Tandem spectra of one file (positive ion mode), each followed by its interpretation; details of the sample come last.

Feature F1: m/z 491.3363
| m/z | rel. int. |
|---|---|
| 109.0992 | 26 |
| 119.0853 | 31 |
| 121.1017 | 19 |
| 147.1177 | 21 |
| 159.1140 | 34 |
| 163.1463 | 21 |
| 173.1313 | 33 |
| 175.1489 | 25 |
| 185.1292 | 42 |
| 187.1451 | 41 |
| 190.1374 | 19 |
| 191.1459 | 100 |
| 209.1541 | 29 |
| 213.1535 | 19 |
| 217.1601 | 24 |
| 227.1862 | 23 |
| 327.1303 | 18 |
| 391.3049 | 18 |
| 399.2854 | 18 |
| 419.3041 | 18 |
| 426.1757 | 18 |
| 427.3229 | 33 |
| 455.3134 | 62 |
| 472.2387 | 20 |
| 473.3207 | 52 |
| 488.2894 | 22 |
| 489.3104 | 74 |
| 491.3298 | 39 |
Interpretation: Composition C29H47O6+; not identified further. Some main peaks are unassigned, so the spectrum may be mixed. Elutes at 4.2 min.

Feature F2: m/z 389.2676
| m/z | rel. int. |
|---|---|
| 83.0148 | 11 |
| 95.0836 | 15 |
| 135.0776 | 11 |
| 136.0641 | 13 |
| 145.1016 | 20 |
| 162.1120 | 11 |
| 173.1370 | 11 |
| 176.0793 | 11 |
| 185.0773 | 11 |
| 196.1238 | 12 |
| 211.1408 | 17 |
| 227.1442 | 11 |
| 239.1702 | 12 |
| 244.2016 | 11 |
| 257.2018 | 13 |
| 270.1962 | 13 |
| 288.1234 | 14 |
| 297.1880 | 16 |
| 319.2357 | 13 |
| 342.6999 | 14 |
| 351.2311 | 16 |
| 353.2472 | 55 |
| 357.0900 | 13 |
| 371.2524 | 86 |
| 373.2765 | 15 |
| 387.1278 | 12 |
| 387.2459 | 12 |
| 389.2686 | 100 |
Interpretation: Ion formula probably C24H37O4+. Elutes at 4.4 min.

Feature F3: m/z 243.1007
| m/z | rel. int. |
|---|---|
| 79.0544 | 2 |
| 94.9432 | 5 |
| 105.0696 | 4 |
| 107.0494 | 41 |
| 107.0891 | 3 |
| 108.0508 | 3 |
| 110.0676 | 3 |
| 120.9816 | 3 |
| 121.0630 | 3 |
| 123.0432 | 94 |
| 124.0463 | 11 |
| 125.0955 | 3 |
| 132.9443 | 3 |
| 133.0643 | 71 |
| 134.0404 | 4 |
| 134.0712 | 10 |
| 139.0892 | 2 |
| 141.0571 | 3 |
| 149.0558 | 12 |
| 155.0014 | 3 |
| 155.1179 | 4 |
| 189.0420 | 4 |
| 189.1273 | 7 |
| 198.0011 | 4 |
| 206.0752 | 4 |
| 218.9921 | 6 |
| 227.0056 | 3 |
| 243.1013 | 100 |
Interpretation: Ranked ion formulas (unconfirmed): C15H15O3+ (score 0.83, explains 46%). Under C15H15O3+: fragments: 133.0643 C9H9O+, 123.0432 C7H7O2+, 107.0494 C7H7O+, 105.0696 C8H9+. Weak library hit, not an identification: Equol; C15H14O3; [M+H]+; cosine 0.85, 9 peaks. Elutes at 4.3 min.

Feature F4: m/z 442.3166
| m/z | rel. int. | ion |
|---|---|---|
| 109.0996 | 8 |  |
| 123.0860 | 9 |  |
| 123.1183 | 9 |  |
| 145.1035 | 10 |  |
| 155.0876 | 8 |  |
| 157.0995 | 12 |  |
| 159.1146 | 8 |  |
| 203.1094 | 8 |  |
| 211.1471 | 15 | C16H19+ |
| 223.1517 | 11 |  |
| 237.1647 | 8 |  |
| 287.1582 | 10 |  |
| 323.2342 | 11 |  |
| 335.2392 | 9 |  |
| 343.2632 | 13 | C23H35O2+ (CH9NO4 lost) |
| 353.1497 | 8 |  |
| 353.2468 | 45 | C24H33O2+ (H11NO4 lost) |
| 369.2373 | 14 |  |
| 371.2579 | 100 | C24H35O3+ (H9NO3 lost) |
| 376.3088 | 11 |  |
| 387.2548 | 15 |  |
| 389.2683 | 50 | C24H37O4+ (2 H2O + NH3 lost) |
| 405.2612 | 32 |  |
| 423.2730 | 8 |  |
| 423.7430 | 10 |  |
| 426.7427 | 8 |  |
| 440.2913 | 10 |  |
| 442.3125 | 34 | C24H44NO6+ (precursor) |
Interpretation: Ion C24H44NO6+, likely [M+NH4]+ of C24H40O6; structure open. Likely class: Steroids and steroid derivatives. Estimated probability 0.77. Elutes at 4.2 min.
Candidates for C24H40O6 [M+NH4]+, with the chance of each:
  CC(CCC(=O)O)C1CCC2C3C(O)CC4CCC(O)C(O)C4(C)C3CC(O)C12C (14%)
  CC(CCC(=O)O)C1CCC2C3C(O)CC4C(O)CC(O)CC4(C)C3CC(O)C12C (8%)
  CC(CCC(=O)O)C1CCC2C3C(O)CC4(O)CC(O)CCC4(C)C3CC(O)C12C (7%)
  CC(CCC(=O)O)C1CCC2C3C(O)CC4CCCC(O)(O)C4(C)C3CC(O)C12C (5%)
  other (66%)

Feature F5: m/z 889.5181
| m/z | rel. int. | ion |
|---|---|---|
| 199.1790 | 29 |  |
| 213.1536 | 12 |  |
| 227.1759 | 67 | C12H23N2O2+ |
| 231.1503 | 10 |  |
| 235.1380 | 15 |  |
| 273.1051 | 9 |  |
| 302.1516 | 38 |  |
| 303.1501 | 15 |  |
| 325.1903 | 11 | C20H25N2O2+ |
| 326.2430 | 26 | C17H32N3O3+ |
| 335.2298 | 12 |  |
| 336.0902 | 8 |  |
| 353.2455 | 23 |  |
| 395.2940 | 12 | C27H39O2+ |
| 405.2584 | 10 |  |
| 408.2801 | 11 | C17H38N5O6+ |
| 413.2980 | 9 |  |
| 414.3136 | 11 | C30H40N+ |
| 425.2660 | 10 |  |
| 425.3104 | 10 |  |
| 465.2184 | 16 |  |
| 466.2124 | 13 | C29H28N3O3+ |
| 489.3116 | 18 |  |
| 560.3799 | 9 |  |
| 564.7989 | 9 |  |
| 588.3785 | 15 |  |
| 871.5906 | 9 |  |
| 889.5173 | 100 | C47H69N8O9+ (precursor) |
Interpretation: Ion formula probably C47H69N8O9+. Estimated probability 0.58. Elutes at 4.4 min.
Candidates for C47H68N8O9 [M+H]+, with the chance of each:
  CC(C)CC(N)C(=O)NC(CC(C)C)C(=O)NC(C(=O)NC(C(=O)NC(Cc1ccc(O)cc1)C(=O)N1CCCC1C(=O)NC(Cc1c[nH]c2ccccc12)C(=O)O)C(C)C)C(C)C (31%)
  other (69%)

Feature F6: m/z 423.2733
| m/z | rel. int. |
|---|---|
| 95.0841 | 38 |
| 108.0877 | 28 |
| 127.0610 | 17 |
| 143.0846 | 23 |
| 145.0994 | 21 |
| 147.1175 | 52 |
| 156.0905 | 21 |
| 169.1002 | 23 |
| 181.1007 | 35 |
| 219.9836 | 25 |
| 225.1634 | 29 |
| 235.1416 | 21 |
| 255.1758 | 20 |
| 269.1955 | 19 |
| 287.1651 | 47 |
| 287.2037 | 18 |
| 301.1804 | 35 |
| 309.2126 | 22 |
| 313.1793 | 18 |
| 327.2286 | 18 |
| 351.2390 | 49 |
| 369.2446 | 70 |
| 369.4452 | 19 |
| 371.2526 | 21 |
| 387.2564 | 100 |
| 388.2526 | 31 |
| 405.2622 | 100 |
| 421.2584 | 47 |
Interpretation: Composition C24H39O6+; not identified further. Elutes at 4.1 min.

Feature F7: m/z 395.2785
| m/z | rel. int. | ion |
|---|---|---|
| 105.0728 | 8 |  |
| 106.9421 | 6 |  |
| 107.0842 | 7 |  |
| 131.0841 | 8 |  |
| 137.1398 | 7 |  |
| 146.0565 | 6 |  |
| 153.0751 | 6 | C5H13O5+ |
| 158.0719 | 6 |  |
| 161.1017 | 8 |  |
| 161.1345 | 8 |  |
| 199.1470 | 12 | C15H19+ (C8H20O5 lost) |
| 201.1366 | 6 |  |
| 213.1640 | 11 | C16H21+ (C7H18O5 lost) |
| 227.1800 | 9 |  |
| 235.1658 | 8 |  |
| 293.1412 | 6 |  |
| 300.2394 | 8 |  |
| 321.1271 | 6 |  |
| 323.2351 | 32 | C23H31O+ (H8O4 lost) |
| 331.1053 | 6 |  |
| 341.2484 | 100 | C23H33O2+ (3 H2O lost) |
| 342.2534 | 25 |  |
| 343.2544 | 8 |  |
| 359.1942 | 6 |  |
| 359.2575 | 27 | C23H35O3+ (2 H2O lost) |
| 360.2553 | 14 |  |
| 378.2721 | 7 |  |
| 395.2811 | 9 | C23H39O5+ (precursor) |
Interpretation: Ion C23H39O5+, likely [M+H]+ of C23H38O5; structure open. Likely class: Steroids and steroid derivatives. Estimated probability 0.75. Elutes at 4.3 min.

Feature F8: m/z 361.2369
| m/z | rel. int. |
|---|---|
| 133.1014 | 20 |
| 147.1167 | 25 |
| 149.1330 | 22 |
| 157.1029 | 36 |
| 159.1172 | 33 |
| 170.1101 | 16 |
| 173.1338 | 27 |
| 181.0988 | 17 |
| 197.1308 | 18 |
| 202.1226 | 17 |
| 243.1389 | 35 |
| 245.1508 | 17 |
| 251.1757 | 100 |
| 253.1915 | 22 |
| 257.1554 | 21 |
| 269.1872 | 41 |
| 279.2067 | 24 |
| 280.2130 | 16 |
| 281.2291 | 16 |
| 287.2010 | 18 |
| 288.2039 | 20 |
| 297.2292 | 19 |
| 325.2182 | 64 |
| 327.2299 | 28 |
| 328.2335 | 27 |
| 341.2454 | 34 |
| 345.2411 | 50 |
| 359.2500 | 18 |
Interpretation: Ion C22H33O4+, likely [M+H]+ of C22H32O4; structure open. Some main peaks are unassigned, so the spectrum may be mixed. Elutes at 4.4 min.

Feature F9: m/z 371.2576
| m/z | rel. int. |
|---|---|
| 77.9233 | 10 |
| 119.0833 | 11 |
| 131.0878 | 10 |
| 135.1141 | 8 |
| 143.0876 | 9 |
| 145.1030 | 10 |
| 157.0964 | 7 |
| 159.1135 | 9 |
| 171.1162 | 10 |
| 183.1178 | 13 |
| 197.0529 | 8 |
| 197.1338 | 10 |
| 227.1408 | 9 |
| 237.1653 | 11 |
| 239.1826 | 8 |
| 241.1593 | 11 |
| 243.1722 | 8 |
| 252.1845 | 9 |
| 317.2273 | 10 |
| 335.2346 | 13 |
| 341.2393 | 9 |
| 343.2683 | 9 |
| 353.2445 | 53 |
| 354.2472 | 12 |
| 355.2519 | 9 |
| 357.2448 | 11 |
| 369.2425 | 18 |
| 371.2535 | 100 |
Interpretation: Fragments with one fitting formula: 171.1162 C13H15+. Elutes at 4.2 min.

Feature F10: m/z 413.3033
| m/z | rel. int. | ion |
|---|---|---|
| 135.1171 | 17 | C10H15+ |
| 141.0896 | 24 |  |
| 145.0999 | 10 | C11H13+ |
| 159.1158 | 15 | C12H15+ |
| 159.1333 | 9 |  |
| 161.1329 | 9 | C12H17+ |
| 173.1340 | 17 |  |
| 175.1469 | 14 | C13H19+ |
| 183.1198 | 9 |  |
| 201.1608 | 20 |  |
| 211.1469 | 10 | C16H19+ |
| 237.1671 | 12 |  |
| 252.1905 | 11 |  |
| 253.1961 | 11 |  |
| 254.1886 | 9 |  |
| 255.1721 | 11 |  |
| 255.2049 | 15 |  |
| 301.1819 | 8 |  |
| 354.2542 | 8 |  |
| 364.8188 | 9 |  |
| 367.2975 | 16 | C26H39O+ (CH2O2 lost) |
| 377.2701 | 10 |  |
| 385.3131 | 8 |  |
| 395.2939 | 100 | C27H39O2+ (H2O lost) |
| 396.2988 | 17 |  |
| 397.2958 | 9 |  |
| 411.2202 | 8 |  |
| 413.3040 | 91 | C27H41O3+ (precursor) |
Interpretation: Ion formula probably C27H41O3+. May be an in-source fragment. Estimated probability 0.88. Elutes at 4.4 min.

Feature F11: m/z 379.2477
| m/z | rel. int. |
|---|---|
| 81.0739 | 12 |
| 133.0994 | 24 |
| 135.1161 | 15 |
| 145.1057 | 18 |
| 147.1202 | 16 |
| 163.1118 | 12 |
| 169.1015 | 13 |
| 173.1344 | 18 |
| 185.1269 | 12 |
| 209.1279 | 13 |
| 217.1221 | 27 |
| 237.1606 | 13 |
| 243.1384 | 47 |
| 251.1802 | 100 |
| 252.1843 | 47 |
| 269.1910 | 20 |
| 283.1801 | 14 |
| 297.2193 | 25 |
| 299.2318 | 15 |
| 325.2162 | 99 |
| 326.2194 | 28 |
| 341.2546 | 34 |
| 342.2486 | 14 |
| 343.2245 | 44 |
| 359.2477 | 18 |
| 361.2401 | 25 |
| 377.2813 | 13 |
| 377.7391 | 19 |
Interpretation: Composition C22H35O5+; not identified further. Some main peaks are unassigned, so the spectrum may be mixed. Elutes at 4.4 min.

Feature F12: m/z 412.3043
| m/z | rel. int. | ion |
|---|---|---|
| 105.0675 | 6 |  |
| 141.1188 | 6 |  |
| 145.1013 | 13 | C11H13+ |
| 171.1191 | 11 |  |
| 173.1349 | 11 |  |
| 183.0692 | 6 |  |
| 185.1326 | 9 | C14H17+ |
| 198.1398 | 7 |  |
| 215.1056 | 6 | C14H15O2+ (C9H27NO3 lost) |
| 259.8112 | 8 |  |
| 263.0778 | 7 |  |
| 281.2246 | 8 | C21H29+ (C2H13NO5 lost) |
| 289.2123 | 7 |  |
| 293.1737 | 7 |  |
| 318.2436 | 8 | C20H32NO2+ (C3H10O3 lost) |
| 323.2375 | 27 | C23H31O+ (H11NO4 lost) |
| 341.2448 | 100 | C23H33O2+ (H9NO3 lost) |
| 342.2547 | 15 | C23H34O2+• |
| 355.2246 | 6 |  |
| 355.9575 | 6 |  |
| 358.0636 | 7 |  |
| 359.2578 | 45 | C23H35O3+ (2 H2O + NH3 lost) |
| 360.2558 | 10 |  |
| 377.2689 | 8 | C23H37O4+ (H2O + NH3 lost) |
| 378.2740 | 11 | C23H38O4+• |
| 392.2061 | 6 |  |
| 393.2155 | 6 |  |
| 410.1840 | 9 |  |
Interpretation: [M+NH4]+ of C23H38O5; a weak lead is Norcholic acid, CC(CC(=O)O)C1CCC2C3C(O)CC4CC(O)CCC4(C)C3CC(O)C12C or something close to it. Likely class: Steroids and steroid derivatives. Estimated probability 0.58. Elutes at 4.3 min.
Candidates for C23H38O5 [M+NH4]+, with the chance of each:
  Norcholic acid, CC(CC(=O)O)C1CCC2C3C(O)CC4CC(O)CCC4(C)C3CC(O)C12C (32%)
  CC(CCC(=O)O)C1CCC2C3C(O)CC4CC(O)CCC4C3CC(O)C12C (7%)
  Noravicholic acid, CC(CC(=O)O)C1C(O)CC2C3C(O)CC4CC(O)CCC4(C)C3CCC21C (6%)
  CC(CCC(=O)O)C1C(O)CC2C1CCC1C2C(O)CC2CC(O)CCC21C (5%)
  CC12CCC(O)CC1CC(O)C1C2CC(O)C2(C)C(CCCC(=O)O)CCC12 (4%)
  other (46%)

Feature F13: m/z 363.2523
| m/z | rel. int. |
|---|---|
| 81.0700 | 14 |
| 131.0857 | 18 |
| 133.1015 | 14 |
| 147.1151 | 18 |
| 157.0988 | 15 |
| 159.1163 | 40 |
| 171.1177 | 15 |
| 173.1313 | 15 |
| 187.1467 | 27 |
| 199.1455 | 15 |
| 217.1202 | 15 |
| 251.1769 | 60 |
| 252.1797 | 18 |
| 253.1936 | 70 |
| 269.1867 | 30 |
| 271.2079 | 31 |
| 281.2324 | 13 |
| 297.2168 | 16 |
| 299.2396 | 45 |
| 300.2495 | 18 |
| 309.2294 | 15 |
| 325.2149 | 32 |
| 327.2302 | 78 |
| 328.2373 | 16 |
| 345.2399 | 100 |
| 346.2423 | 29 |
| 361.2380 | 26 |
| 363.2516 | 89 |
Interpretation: Composition C22H35O4+; not identified further. Elutes at 4.4 min.

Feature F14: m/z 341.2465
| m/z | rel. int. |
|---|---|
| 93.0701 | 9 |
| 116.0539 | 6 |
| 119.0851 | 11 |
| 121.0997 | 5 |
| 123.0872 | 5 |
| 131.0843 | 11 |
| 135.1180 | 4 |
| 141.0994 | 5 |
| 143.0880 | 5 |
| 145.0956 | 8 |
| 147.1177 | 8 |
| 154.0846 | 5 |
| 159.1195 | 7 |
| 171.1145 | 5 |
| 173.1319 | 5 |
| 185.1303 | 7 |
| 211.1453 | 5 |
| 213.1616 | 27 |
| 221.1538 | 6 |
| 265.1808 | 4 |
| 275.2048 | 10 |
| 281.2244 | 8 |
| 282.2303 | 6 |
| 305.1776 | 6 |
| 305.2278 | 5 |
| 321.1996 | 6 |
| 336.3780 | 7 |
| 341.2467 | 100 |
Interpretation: Composition C23H33O2+; not identified further. Elutes at 4.3 min.

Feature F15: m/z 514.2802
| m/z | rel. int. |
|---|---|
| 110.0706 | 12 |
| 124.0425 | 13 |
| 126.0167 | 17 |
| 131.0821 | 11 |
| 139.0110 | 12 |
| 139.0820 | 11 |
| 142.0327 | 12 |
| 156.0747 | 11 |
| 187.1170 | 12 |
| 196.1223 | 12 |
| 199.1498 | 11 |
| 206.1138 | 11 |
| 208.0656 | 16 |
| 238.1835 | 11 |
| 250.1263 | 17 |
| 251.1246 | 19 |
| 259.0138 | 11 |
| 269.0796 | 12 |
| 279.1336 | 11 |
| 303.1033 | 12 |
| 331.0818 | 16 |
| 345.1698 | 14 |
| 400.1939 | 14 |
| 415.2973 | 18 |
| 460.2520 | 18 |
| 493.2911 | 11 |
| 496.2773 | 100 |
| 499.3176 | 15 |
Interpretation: Ion formula probably C26H44NO7S+. This scan alone may not settle the call. Elutes at 4.2 min.

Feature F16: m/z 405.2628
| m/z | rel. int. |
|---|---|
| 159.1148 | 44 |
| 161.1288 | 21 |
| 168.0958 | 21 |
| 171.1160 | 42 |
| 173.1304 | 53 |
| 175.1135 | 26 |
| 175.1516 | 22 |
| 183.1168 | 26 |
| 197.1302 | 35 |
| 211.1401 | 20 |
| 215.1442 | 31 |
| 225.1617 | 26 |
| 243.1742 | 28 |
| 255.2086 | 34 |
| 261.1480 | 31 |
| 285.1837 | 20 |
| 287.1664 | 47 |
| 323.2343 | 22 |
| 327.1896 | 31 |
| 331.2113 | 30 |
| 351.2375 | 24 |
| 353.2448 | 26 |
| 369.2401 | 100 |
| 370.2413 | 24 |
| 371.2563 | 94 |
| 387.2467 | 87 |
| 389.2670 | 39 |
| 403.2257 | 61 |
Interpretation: Ion C24H37O5+, likely [M+H]+ of C24H36O5; structure open. Elutes at 4.1 min.

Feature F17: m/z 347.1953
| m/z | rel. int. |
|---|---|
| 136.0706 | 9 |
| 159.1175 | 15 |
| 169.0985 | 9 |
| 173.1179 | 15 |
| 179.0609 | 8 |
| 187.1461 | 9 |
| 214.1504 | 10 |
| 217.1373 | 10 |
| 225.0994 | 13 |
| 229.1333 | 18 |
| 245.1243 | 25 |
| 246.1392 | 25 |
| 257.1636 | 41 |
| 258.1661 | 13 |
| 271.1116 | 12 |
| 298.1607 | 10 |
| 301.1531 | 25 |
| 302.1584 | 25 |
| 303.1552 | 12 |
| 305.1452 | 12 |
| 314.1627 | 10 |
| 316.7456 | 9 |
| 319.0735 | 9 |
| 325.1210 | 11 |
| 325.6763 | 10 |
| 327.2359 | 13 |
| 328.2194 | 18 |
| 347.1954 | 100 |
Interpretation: Ion formula probably C19H27N2O4+. This scan alone may not settle the call. Elutes at 4.5 min.

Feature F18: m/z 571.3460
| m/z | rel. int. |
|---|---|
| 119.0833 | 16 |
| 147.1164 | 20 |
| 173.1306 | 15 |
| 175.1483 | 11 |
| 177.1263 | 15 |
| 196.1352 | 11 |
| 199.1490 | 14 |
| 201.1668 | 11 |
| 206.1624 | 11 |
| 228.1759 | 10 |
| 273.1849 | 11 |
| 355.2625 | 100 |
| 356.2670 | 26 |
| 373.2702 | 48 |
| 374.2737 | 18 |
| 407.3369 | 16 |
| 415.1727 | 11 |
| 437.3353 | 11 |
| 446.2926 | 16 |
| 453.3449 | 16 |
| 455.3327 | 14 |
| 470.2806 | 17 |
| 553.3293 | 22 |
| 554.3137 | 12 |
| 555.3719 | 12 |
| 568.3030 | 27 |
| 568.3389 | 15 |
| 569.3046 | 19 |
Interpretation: Composition C30H51O10+; not identified further. This scan alone may not settle the call. Some main peaks are unassigned, so the spectrum may be mixed. Elutes at 4.3 min.

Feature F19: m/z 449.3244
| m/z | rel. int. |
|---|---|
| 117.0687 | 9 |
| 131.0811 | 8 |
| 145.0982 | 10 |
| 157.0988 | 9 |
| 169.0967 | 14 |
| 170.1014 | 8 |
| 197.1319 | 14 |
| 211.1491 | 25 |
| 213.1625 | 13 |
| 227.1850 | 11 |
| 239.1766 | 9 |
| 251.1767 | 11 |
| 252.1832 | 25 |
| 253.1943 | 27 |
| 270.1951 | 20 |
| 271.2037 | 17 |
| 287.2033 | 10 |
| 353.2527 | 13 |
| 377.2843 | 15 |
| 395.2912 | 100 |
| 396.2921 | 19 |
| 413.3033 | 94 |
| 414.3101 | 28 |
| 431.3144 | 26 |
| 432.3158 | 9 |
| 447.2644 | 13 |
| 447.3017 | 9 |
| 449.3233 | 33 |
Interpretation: Composition C27H45O5+; not identified further. This scan alone may not settle the call. Elutes at 4.4 min.

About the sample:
Organism or sample type: Mus musculus
Acquired on: maXis
Sample: health: autism spectrum disorder model
Project: CalTech murine model autism study 1st set
Keywords: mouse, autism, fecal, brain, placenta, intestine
